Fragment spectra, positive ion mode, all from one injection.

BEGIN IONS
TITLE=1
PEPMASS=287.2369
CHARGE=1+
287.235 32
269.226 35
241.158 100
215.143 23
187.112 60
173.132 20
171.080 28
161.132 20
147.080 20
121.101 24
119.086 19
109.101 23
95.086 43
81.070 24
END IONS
Low-mass fragments fit 119.086 C9H11+, 109.101 C8H13+, 95.086 C7H11+, 81.070 C6H9+. No formula scored well. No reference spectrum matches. RT 4.4 min.

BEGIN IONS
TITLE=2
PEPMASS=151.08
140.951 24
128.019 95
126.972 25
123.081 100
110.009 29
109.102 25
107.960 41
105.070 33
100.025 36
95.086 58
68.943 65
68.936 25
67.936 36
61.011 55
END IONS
No formula scored well. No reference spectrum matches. RT 4.5 min.

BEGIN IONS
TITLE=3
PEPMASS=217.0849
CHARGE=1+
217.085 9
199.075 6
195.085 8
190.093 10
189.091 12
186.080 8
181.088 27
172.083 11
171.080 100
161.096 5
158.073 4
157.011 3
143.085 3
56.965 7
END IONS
No formula scored well. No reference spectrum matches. RT 5.0 min.

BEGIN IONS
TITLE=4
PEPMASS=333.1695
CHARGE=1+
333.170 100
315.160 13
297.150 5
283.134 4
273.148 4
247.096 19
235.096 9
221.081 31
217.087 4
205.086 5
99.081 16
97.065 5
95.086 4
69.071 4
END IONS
Low-mass fragments fit 99.081 C6H11O+, 97.065 C6H9O+, 95.086 C7H11+. No formula scored well. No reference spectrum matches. RT 4.8 min.

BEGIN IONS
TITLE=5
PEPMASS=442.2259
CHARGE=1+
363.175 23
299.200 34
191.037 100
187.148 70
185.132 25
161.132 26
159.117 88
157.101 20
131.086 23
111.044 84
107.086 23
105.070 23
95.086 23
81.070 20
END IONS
Low-mass fragments fit 161.132 C12H17+, 159.117 C12H15+, 157.101 C12H13+, 131.086 C10H11+, 111.044 C6H7O2+, 107.086 C8H11+, 105.070 C8H9+, 95.086 C7H11+, 81.070 C6H9+. No formula scored well. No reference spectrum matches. RT 4.5 min.

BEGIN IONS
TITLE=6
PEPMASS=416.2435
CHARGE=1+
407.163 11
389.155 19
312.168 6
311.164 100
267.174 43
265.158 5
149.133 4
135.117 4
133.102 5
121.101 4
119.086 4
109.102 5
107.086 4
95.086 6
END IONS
Low-mass fragments fit 109.102 C8H13+, 95.086 C7H11+. No formula scored well. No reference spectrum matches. RT 4.7 min.

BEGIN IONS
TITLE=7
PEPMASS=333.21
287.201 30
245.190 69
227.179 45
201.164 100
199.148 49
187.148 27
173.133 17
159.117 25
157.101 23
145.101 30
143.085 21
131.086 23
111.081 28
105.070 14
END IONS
Low-mass fragments fit 173.133 C13H17+, 159.117 C12H15+, 157.101 C12H13+, 145.101 C11H13+, 143.085 C11H11+, 131.086 C10H11+, 111.081 C7H11O+, 105.070 C8H9+. No formula scored well. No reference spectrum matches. RT 5.0 min.

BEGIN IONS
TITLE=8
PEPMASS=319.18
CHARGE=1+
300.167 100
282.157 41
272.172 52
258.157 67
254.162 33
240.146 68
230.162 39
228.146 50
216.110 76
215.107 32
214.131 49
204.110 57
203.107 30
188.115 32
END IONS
No formula scored well. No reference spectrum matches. RT 4.8 min.

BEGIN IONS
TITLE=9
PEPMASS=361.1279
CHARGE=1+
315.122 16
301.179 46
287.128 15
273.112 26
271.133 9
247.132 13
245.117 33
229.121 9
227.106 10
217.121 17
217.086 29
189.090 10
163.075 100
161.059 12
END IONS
No formula scored well. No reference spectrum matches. RT 3.8 min.

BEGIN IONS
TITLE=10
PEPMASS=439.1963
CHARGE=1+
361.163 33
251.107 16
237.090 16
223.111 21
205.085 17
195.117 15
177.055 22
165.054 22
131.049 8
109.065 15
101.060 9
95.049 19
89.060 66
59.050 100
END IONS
Low-mass fragments fit 109.065 C7H9O+, 101.060 C5H9O2+, 95.049 C6H7O+, 89.060 C4H9O2+. Commonly read as 89.060 (polyethylene glycol unit), though other structures fit. No formula scored well. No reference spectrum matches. RT 3.7 min.

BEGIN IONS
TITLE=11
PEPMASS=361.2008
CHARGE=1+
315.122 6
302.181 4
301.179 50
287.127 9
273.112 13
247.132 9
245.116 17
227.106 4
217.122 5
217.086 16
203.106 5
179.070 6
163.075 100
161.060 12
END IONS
No formula scored well. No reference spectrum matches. RT 3.8 min.

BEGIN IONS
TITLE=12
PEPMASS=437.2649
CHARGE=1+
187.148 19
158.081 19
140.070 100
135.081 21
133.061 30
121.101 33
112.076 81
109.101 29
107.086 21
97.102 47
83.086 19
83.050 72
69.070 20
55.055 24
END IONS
Low-mass fragments fit 158.081 C7H12NO3+, 140.070 C7H10NO2+, 135.081 C9H11O+, 112.076 C6H10NO+, 109.101 C8H13+, 107.086 C8H11+, 97.102 C7H13+, 83.086 C6H11+, 83.050 C5H7O+, 69.070 C5H9+. No formula scored well. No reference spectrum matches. RT 4.6 min.

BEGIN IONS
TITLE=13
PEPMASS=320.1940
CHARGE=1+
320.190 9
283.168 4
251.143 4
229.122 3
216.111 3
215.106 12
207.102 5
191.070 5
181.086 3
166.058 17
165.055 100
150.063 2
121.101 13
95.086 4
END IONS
Ion formula probably C19H27O4+. The selected precursor is its M+1 isotope peak. Estimated probability 0.88. RT 4.0 min.

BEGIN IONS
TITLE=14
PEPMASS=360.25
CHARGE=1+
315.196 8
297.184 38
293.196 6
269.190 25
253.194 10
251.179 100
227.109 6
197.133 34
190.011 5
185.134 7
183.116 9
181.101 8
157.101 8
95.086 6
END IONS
Low-mass fragments fit 157.101 C12H13+, 95.086 C7H11+. No formula scored well. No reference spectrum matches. RT 5.0 min.

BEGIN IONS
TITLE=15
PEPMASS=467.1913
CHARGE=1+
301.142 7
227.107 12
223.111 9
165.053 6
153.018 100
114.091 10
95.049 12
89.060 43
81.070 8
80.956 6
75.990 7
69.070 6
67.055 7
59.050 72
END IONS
Low-mass fragments fit 114.091 C6H12NO+, 95.049 C6H7O+, 89.060 C4H9O2+, 81.070 C6H9+, 69.070 C5H9+, 67.055 C5H7+. Commonly read as 89.060 (polyethylene glycol unit), though other structures fit. No formula scored well. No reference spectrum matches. RT 3.7 min.

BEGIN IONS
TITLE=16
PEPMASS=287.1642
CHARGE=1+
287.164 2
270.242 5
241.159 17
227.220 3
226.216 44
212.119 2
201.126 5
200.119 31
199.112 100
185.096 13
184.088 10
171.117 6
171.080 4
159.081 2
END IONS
Low-mass fragments fit 171.117 C13H15+. No formula scored well. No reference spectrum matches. RT 4.1 min.

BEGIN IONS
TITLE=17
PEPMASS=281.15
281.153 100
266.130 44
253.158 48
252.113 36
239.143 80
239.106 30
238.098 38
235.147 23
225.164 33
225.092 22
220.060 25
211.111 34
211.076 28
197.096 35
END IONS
No formula scored well. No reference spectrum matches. RT 4.0 min.

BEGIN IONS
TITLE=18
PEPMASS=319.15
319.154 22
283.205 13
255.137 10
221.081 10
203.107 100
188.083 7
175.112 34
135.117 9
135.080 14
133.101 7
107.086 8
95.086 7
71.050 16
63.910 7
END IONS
Low-mass fragments fit 135.117 C10H15+, 135.080 C9H11O+, 107.086 C8H11+, 95.086 C7H11+, 71.050 C4H7O+. No formula scored well. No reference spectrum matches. RT 3.9 min.

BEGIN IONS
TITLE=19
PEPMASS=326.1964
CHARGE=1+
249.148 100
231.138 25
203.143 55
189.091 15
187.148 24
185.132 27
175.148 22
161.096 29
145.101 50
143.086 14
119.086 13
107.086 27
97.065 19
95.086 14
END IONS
Low-mass fragments fit 145.101 C11H13+, 119.086 C9H11+, 107.086 C8H11+, 97.065 C6H9O+, 95.086 C7H11+. No formula scored well. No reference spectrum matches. RT 4.0 min.

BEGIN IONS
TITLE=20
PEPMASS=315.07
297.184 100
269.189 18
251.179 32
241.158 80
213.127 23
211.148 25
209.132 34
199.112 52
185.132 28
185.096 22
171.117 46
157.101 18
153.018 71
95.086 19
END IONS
Low-mass fragments fit 157.101 C12H13+, 95.086 C7H11+. No formula scored well. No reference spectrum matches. RT 3.6 min.

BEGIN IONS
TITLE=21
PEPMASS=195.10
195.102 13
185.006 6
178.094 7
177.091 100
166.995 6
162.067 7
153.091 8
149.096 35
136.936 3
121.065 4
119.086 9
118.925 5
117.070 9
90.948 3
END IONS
Low-mass fragments fit 149.096 C10H13O+, 119.086 C9H11+, 117.070 C9H9+. No formula scored well. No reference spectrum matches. RT 3.8 min.

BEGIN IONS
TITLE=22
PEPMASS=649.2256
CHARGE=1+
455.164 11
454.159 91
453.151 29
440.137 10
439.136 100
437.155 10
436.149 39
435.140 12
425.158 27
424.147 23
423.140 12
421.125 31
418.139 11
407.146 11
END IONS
No formula scored well. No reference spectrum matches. RT 3.9 min.

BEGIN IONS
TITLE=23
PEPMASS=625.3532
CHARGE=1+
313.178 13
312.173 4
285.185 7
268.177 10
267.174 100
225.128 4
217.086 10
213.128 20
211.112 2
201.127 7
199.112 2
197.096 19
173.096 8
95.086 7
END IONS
Low-mass fragments fit 95.086 C7H11+. No formula scored well. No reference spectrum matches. RT 5.0 min.

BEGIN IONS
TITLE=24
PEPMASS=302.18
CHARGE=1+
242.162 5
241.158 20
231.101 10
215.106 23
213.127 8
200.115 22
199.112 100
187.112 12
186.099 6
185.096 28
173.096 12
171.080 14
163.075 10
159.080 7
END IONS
No formula scored well. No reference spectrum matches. RT 4.1 min.

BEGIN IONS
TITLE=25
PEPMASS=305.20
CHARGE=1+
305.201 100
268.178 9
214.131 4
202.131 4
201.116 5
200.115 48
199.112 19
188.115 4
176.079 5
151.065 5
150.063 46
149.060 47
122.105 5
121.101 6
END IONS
No formula scored well. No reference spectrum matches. RT 4.5 min.

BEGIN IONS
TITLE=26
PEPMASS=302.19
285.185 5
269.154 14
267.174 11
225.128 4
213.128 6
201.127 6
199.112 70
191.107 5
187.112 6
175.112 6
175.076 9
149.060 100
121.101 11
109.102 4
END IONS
Probably not a sample metabolite as such: calcium adduct ion, CaC16H31ONa+. Estimated probability 0.52. RT 4.5 min.

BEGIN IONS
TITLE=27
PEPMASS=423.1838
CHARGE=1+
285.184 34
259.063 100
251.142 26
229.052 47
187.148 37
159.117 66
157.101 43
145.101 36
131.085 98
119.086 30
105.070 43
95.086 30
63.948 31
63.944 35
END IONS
Low-mass fragments fit 159.117 C12H15+, 157.101 C12H13+, 145.101 C11H13+, 131.085 C10H11+, 119.086 C9H11+, 105.070 C8H9+, 95.086 C7H11+. No formula scored well. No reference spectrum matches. RT 4.6 min.

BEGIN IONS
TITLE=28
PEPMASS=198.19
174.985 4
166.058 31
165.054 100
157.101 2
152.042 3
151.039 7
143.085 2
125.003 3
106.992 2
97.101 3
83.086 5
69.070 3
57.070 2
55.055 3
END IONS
No formula scored well. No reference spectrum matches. RT 3.8 min.

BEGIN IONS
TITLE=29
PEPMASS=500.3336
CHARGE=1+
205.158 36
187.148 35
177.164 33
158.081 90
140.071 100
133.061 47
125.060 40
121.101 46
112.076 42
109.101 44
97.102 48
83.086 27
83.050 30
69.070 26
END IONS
Low-mass fragments fit 158.081 C7H12NO3+, 140.071 C7H10NO2+, 125.060 C7H9O2+, 112.076 C6H10NO+, 109.101 C8H13+, 97.102 C7H13+, 83.086 C6H11+, 83.050 C5H7O+, 69.070 C5H9+. No formula scored well. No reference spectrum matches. RT 4.6 min.

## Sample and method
Organism or sample type: Euphorbiaceae
MS platform: Q-Exactive Plus
Preparation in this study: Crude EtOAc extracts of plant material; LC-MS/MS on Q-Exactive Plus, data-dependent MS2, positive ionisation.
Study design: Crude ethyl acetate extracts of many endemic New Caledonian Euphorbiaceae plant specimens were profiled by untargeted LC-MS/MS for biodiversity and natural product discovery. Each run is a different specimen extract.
Sample: material: plant crude extract; method: Q-Exactive Plus, ddMS2, positive mode; setting: New Caledonia; extract: ethyl acetate
Project: New Caledonian Euphorbiaceae part2
